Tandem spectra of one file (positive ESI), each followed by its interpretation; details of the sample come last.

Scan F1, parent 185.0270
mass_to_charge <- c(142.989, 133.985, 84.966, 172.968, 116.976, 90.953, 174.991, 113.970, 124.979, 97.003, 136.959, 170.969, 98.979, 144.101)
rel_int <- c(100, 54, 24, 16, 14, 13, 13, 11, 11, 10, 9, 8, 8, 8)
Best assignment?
Reads as inorganic or metal-containing ion. (p = 0.80). Retention time: 75 s.

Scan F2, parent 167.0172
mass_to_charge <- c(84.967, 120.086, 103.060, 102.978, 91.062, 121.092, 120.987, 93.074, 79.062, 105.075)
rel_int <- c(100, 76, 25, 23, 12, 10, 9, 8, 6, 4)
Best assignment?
Reads as inorganic or metal-containing ion. This scan alone may not settle the call. (p = 0.55). Retention time: 78 s.

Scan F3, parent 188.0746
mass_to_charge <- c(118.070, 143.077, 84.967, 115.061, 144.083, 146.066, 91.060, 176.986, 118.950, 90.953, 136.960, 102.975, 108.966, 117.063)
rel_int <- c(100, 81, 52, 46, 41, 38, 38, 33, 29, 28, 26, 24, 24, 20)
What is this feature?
No confident match or formula. Retention time: 79 s.

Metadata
MS platform: impact
Sample metadata: method: aqueous extract, LC-MS positive; run type: pooled QC
Data set: Leishmania major ear infection Apr 2017
Tags: cutaneous leishmaniasis, ear
MassIVE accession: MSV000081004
